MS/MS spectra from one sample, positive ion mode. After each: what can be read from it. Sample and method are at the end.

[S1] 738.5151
236.1491 999 C10H22NO5+
500.3961 394 C28H54NO6+
474.3765 348
460.3722 173
144.1020 169
456.3762 97
184.0733 96
285.2433 91 C17H33O3+
190.2368 81
295.7737 65
97.1013 64 C7H13+
482.3925 63
442.3613 62
593.5171 59
Assignment: Best ion formula, uncertain: C41H72NO10+. This scan alone may not settle the call. Confidence 0.77. It comes off at 1328 s.

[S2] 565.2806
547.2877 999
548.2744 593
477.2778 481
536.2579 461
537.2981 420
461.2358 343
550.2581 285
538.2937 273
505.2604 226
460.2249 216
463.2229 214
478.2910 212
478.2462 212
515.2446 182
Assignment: Ion C34H37N4O4+, likely [M+H]+ of C34H36N4O4; structure open. It comes off at 1300 s.

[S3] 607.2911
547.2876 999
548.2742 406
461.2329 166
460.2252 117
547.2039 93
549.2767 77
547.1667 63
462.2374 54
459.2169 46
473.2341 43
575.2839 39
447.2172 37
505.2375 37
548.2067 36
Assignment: Ion C36H39N4O5+, likely [M+H]+ of C36H38N4O5; structure open. It comes off at 1313 s.

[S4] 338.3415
97.1010 999 C7H13+
83.0853 871 C6H11+
69.0697 569 C5H9+
95.0854 555 C7H11+
135.1168 553 C10H15+
111.1167 522 C8H15+
114.0912 518 C6H12NO+
338.3418 486 precursor
121.1011 458 C9H13+
109.1010 423 C8H13+
81.0697 418 C6H9+
149.1325 408 C11H17+
100.0755 401 C5H10NO+
303.3046 368 C22H39+ (H2O + NH3 lost)
Assignment: Ion C22H44NO+, likely [M+H]+ of C22H43NO; structure open. Likely class: Fatty Acyls. Confidence 0.96. It comes off at 1329 s.

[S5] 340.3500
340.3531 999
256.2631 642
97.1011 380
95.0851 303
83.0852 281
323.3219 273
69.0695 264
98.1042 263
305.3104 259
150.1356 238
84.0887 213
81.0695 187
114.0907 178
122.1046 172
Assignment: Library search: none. No confident formula. By mass alone: 97.1011 C7H13+, 95.0851 C7H11+, 83.0852 C6H11+, 81.0695 C6H9+, 69.0695 C5H9+. It comes off at 1329 s.

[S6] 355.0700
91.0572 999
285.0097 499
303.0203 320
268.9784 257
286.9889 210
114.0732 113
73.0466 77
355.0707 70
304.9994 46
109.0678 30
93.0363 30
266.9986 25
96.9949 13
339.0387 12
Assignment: Likely siloxane background ion. Confidence 0.95. It comes off at 1305 s.

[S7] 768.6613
376.3208 999 C24H42NO2+
126.0548 381 C6H8NO2+
377.3242 210
97.1008 108 C7H13+
348.3259 102 C23H42NO+
83.0852 94 C6H11+
111.1167 77 C8H15+
358.3106 74 C24H40NO+
69.0696 69 C5H9+
124.0394 43 C6H6NO2+
104.1068 41 C5H14NO+
273.2573 29
125.1320 26
71.0850 24
Assignment: Best ion formula, uncertain: C48H86N3O4+. Confidence 0.57. It comes off at 1321 s.

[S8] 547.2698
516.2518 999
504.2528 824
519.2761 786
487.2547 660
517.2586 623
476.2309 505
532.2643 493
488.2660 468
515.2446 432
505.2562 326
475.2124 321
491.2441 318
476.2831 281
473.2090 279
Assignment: Best ion formula, uncertain: C34H35N4O3+. It comes off at 1330 s.

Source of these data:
Source given for the study: environmental samples
Instrument: Q Exactive
Preparation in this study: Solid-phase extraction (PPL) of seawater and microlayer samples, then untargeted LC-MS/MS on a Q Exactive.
Material: total organic matter
Extract: solid-phase extraction (PPL)
Setting: seaspray mesocosm
Title: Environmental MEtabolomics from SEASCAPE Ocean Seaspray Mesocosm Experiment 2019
